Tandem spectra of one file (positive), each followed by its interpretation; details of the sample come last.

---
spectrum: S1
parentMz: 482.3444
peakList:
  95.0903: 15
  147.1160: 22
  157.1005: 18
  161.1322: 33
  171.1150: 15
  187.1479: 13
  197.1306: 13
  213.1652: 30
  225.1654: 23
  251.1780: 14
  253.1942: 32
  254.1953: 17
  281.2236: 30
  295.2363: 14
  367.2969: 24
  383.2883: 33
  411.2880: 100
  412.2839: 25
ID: Composition C27H48NO6+; not identified further. Likely class: Steroids and steroid derivatives. This scan alone may not settle the call. Estimated probability 0.93. Elutes at 5.7 min.
Peak formulas, by exact mass: 412.2839: C26H38NO3+ (CH10O3 lost) | 411.2880: C27H39O3+ (H9NO3 lost) | 367.2969: C26H39O+ | 253.1942: C19H25+ | 251.1780: C19H23+ | 213.1652: C16H21+ | 197.1306: C15H17+ | 187.1479: C14H19+ | 161.1322: C12H17+ | 157.1005: C12H13+ | 147.1160: C11H15+

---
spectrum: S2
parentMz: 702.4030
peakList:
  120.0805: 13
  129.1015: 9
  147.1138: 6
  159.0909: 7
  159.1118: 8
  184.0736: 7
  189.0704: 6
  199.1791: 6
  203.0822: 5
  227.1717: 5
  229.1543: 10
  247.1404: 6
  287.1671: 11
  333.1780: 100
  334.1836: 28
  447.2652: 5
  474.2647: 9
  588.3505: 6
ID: Low-mass fragments fit 120.0805 C8H10N+. No formula scored well. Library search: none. Elutes at 5.9 min.

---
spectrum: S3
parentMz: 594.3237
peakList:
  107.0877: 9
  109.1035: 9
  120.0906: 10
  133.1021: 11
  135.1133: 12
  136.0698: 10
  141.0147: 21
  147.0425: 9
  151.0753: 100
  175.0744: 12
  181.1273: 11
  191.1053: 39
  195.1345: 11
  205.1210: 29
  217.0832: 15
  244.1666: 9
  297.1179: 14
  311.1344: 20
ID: Likely formula C31H44O10 ([M+NH4]+, ion C31H48NO10+). This scan alone may not settle the call. Estimated probability 0.92. Elutes at 6.1 min.
Peak formulas, by exact mass: 311.1344: C12H23O9+ | 297.1179: C11H21O9+ | 205.1210: C13H17O2+ | 191.1053: C12H15O2+ | 175.0744: C11H11O2+ | 151.0753: C9H11O2+ | 133.1021: C10H13+

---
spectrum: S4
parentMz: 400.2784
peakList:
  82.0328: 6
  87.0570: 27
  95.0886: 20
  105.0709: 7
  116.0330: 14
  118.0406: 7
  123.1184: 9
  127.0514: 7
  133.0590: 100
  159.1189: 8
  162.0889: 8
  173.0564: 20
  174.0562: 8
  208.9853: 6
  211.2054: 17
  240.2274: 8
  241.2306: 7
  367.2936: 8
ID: Low-mass fragments fit 116.0330 C4H6NO3+, 105.0709 C8H9+. No formula scored well. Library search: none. Elutes at 6.2 min.

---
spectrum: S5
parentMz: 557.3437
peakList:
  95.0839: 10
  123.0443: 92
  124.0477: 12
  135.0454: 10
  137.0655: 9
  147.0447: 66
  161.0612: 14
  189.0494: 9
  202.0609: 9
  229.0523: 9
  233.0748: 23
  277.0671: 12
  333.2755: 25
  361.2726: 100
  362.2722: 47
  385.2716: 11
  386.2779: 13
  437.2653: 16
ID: Best ion formula, uncertain: C33H49O7+. Estimated probability 0.52. Elutes at 6.3 min.
Peak formulas, by exact mass: 437.2653: C28H37O4+ | 385.2716: C25H37O3+ | 361.2726: C23H37O3+ | 147.0447: C9H7O2+ | 123.0443: C7H7O2+

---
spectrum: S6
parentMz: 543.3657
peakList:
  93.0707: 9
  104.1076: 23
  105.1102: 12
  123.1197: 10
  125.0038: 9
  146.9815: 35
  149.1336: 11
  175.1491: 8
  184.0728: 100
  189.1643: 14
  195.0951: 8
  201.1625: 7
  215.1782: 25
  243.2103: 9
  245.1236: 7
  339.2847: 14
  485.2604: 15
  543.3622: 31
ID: Low-mass fragments fit 104.1076 C5H14NO+, 93.0707 C7H9+. No formula scored well. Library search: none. Elutes at 6.7 min.

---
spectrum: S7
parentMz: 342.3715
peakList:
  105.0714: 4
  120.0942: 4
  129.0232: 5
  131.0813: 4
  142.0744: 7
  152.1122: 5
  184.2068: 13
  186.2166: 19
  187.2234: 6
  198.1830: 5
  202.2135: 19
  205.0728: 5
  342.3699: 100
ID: Composition C22H48NO+; not identified further. This scan alone may not settle the call. Elutes at 6.8 min.

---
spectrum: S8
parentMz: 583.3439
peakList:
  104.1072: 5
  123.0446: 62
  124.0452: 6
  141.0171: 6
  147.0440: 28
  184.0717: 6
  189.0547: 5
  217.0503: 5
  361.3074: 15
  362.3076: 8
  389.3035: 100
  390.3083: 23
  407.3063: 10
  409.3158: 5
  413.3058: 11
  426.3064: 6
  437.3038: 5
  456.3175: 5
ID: Likely formula C31H50O10 ([M+H]+, ion C31H51O10+). Estimated probability 0.90. Elutes at 6.9 min.
Peak formulas, by exact mass: 437.3038: C29H41O3+ | 413.3058: C27H41O3+ | 409.3158: C21H45O7+ | 389.3035: C25H41O3+ | 361.3074: C24H41O2+ | 217.0503: C12H9O4+ | 189.0547: C11H9O3+ | 147.0440: C9H7O2+ | 141.0171: C6H5O4+ | 123.0446: C7H7O2+

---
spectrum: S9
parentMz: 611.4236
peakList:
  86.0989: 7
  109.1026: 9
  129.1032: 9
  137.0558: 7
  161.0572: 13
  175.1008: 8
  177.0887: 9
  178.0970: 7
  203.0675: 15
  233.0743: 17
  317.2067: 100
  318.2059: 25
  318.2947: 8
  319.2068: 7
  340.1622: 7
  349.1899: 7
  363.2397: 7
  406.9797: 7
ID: Best ion formula, uncertain: C33H59N2O8+. Estimated probability 0.59. Elutes at 7.0 min.
Peak formulas, by exact mass: 318.2059: C19H28NO3+ | 317.2067: C15H29N2O5+ | 203.0675: C7H11N2O5+ | 137.0558: C3H9N2O4+ | 129.1032: C6H13N2O+

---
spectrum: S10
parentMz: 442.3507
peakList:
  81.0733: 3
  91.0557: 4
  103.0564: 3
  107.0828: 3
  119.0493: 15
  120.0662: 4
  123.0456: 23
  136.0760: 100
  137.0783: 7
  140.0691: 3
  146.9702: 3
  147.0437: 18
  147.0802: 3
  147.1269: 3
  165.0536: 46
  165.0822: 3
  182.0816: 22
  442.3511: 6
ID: Best ion formula, uncertain: C25H48NO5+. This scan alone may not settle the call. Estimated probability 0.75. Elutes at 7.5 min.
Peak formulas, by exact mass: 442.3511: C25H48NO5+ precursor | 182.0816: C9H12NO3+ | 165.0536: C9H9O3+ | 147.0437: C9H7O2+ | 136.0760: C8H10NO+ | 120.0662: C4H10NO3+ | 119.0493: C8H7O+

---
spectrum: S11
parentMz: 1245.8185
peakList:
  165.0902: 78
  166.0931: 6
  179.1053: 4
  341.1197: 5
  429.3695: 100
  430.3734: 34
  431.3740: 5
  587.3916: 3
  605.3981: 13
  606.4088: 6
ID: Best ion formula, uncertain: C70H117O18+. Estimated probability 0.77. Elutes at 7.5 min.
Peak formulas, by exact mass: 429.3695: C29H49O2+ | 165.0902: C10H13O2+

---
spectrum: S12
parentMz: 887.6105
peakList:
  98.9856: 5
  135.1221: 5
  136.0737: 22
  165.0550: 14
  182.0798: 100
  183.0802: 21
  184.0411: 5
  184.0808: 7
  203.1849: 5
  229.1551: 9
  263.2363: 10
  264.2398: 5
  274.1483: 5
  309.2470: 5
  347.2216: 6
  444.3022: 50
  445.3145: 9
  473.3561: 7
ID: Best ion formula, uncertain: C54H83N2O8+. Estimated probability 0.79. Elutes at 7.5 min.
Peak formulas, by exact mass: 473.3561: C25H49N2O6+ | 445.3145: C24H45O7+ | 347.2216: C21H31O4+ | 263.2363: C18H31O+ | 229.1551: C11H21N2O3+ | 182.0798: C9H12NO3+ | 165.0550: C9H9O3+

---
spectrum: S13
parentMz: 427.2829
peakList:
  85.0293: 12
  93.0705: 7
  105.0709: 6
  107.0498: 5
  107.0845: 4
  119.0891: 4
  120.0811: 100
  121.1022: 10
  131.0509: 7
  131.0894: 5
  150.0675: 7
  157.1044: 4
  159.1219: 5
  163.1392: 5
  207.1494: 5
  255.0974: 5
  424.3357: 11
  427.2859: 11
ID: Low-mass fragments fit 121.1022 C9H13+, 120.0811 C8H10N+, 105.0709 C8H9+, 93.0705 C7H9+, 85.0293 C4H5O2+. No formula scored well. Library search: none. Elutes at 7.9 min.

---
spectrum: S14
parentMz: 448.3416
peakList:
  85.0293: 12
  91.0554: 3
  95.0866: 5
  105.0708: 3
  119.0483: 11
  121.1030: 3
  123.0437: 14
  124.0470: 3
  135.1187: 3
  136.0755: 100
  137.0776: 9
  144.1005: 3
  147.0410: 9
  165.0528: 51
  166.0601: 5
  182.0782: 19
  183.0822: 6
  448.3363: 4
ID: Tentatively N-docosanoyltaurine, CCCCCCCCCCCCCCCCCCCCCC(=O)NCCS(=O)(=O)O or a related isomer (C24H49NO4S, [M+H]+). This scan alone may not settle the call. Estimated probability 0.67. Elutes at 7.9 min.
Candidates for C24H49NO4S [M+H]+, with the chance of each: 0.67 N-docosanoyltaurine, CCCCCCCCCCCCCCCCCCCCCC(=O)NCCS(=O)(=O)O | 0.33 not listed
Peak formulas, by exact mass: 136.0755: C8H10NO+ | 123.0437: C7H7O2+ | 119.0483: C8H7O+ | 95.0866: C7H11+ | 85.0293: C4H5O2+

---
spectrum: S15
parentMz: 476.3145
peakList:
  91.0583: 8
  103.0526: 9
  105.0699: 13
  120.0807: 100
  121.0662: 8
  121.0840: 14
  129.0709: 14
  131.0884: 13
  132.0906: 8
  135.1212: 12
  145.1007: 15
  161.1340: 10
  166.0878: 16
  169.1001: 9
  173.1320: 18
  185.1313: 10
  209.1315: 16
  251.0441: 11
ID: Probably FA 22:6 amide of phenylalanine, C31H41NO3, as [M+H]+. Estimated probability 0.76. Elutes at 8.2 min.
Peak formulas, by exact mass: 209.1315: C16H17+ | 185.1313: C14H17+ | 173.1320: C13H17+ | 169.1001: C13H13+ | 145.1007: C11H13+ | 129.0709: C10H9+ | 120.0807: C8H10N+ | 105.0699: C8H9+

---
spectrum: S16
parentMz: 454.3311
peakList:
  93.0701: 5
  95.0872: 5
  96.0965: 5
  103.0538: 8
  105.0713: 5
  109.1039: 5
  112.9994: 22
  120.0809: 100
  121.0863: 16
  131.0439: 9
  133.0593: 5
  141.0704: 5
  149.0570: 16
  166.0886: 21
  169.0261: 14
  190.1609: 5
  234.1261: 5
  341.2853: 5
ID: Likely formula C29H43NO3 ([M+H]+, ion C29H44NO3+). This scan alone may not settle the call. Estimated probability 0.76. Elutes at 8.4 min.
Peak formulas, by exact mass: 341.2853: C24H37O+ | 234.1261: C17H16N+ | 141.0704: C11H9+ | 120.0809: C8H10N+ | 103.0538: C8H7+ | 93.0701: C7H9+

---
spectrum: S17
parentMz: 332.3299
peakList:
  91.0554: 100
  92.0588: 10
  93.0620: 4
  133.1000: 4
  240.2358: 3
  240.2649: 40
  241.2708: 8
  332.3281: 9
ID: Tentatively Benzyl-dimethyl-tetradecylammonium, CCCCCCCCCCCCCC[N+](C)(C)Cc1ccccc1 or a related isomer (C23H42N, [M]+). Likely class: Benzene and substituted derivatives. This scan alone may not settle the call. Estimated probability 0.54. Elutes at 9.6 min.
Candidates for C23H42N [M]+, with the chance of each: 0.27 Benzyl-dimethyl-tetradecylammonium, CCCCCCCCCCCCCC[N+](C)(C)Cc1ccccc1 | 0.73 not listed
Peak formulas, by exact mass: 332.3281: C23H42N+ precursor | 91.0554: C7H7+

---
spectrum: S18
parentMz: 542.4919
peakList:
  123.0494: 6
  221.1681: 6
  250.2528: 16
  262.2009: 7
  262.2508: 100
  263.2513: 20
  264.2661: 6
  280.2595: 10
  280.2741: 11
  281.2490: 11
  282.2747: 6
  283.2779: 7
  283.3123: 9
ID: Best ion formula, uncertain: C34H65NNaO2+. Another ion of the same compound would help confirm this. Estimated probability 0.51. Elutes at 10.4 min.
Peak formulas, by exact mass: 281.2490: C18H33O2+ | 280.2595: C16H35NNaO+ | 264.2661: C16H35NNa+ | 250.2528: C17H32N+

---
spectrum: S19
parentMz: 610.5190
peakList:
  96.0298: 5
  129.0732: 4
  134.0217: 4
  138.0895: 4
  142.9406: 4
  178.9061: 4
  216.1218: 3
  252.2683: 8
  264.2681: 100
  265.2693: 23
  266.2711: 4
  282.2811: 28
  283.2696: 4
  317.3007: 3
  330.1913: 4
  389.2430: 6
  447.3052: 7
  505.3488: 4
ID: Tentatively the lipid Cer 40:7;O2 (C40H67NO3, [M+H]+). This scan alone may not settle the call. Estimated probability 0.66. Elutes at 10.6 min.
Peak formulas, by exact mass: 282.2811: C18H36NO+ | 264.2681: C18H34N+ | 252.2683: C17H34N+

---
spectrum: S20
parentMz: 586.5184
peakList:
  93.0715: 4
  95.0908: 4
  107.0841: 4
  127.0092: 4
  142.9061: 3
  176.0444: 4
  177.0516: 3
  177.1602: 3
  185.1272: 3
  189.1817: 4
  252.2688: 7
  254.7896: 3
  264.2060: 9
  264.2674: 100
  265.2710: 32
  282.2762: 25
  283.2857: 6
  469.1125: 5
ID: Tentatively the lipid Cer 38:5;O2 (C38H67NO3, [M+H]+). This scan alone may not settle the call. Estimated probability 0.51. Elutes at 10.8 min.
Peak formulas, by exact mass: 264.2674: C18H34N+ | 252.2688: C17H34N+

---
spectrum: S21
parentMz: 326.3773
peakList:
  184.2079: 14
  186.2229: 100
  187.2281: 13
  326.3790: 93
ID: Tentatively Didecyl-dimethylammonium, CCCCCCCCCC[N+](C)(C)CCCCCCCCCC or a related isomer (C22H48N, [M]+). This scan alone may not settle the call. Estimated probability 0.56. Elutes at 11.0 min.
Candidates for C22H48N [M]+, with the chance of each: 0.56 Didecyl-dimethylammonium, CCCCCCCCCC[N+](C)(C)CCCCCCCCCC | 0.03 dimethyl-bis(8-methylnonyl)azanium, CC(C)CCCCCCC[N+](C)(C)CCCCCCCC(C)C | 0.41 not listed
Peak formulas, by exact mass: 326.3790: C22H48N+ precursor | 186.2229: C12H28N+

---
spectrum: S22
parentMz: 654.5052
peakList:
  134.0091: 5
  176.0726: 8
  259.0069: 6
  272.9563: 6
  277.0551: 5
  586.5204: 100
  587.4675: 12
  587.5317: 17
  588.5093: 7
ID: Reads as inorganic or metal-containing ion. This scan alone may not settle the call. Estimated probability 0.76. Elutes at 11.9 min.

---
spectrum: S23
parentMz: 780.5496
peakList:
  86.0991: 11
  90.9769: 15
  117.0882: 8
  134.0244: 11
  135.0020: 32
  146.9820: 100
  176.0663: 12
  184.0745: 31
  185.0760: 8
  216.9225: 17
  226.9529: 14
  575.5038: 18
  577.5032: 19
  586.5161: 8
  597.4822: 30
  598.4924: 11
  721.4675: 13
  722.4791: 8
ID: Best ion formula, uncertain: C44H79NO8P+. Some main peaks are unassigned, so the spectrum may be mixed. Elutes at 12.2 min.

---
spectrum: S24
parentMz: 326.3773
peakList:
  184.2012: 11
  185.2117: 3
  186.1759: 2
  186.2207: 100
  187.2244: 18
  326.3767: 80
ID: Tentatively Didecyl-dimethylammonium, CCCCCCCCCC[N+](C)(C)CCCCCCCCCC or a related isomer (C22H48N, [M]+). Likely class: Organonitrogen compounds. This scan alone may not settle the call. Estimated probability 0.66. Elutes at 12.5 min.
Candidates for C22H48N [M]+, with the chance of each: 0.66 Didecyl-dimethylammonium, CCCCCCCCCC[N+](C)(C)CCCCCCCCCC | 0.03 dimethyl-bis(8-methylnonyl)azanium, CC(C)CCCCCCC[N+](C)(C)CCCCCCCC(C)C | 0.31 not listed
Peak formulas, by exact mass: 326.3767: C22H48N+ precursor | 186.2207: C12H28N+

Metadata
Source: Mus musculus
Acquired on: maXis
Preparation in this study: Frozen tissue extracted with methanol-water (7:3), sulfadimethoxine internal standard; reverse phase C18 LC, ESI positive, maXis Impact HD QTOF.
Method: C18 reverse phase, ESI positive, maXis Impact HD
Health: healthy
Background: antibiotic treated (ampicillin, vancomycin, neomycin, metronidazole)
Extract: methanol-water (7:3)
Treatment: vehicle gavage
Material: ileum
Project: Antibiotic Mice All Tissue
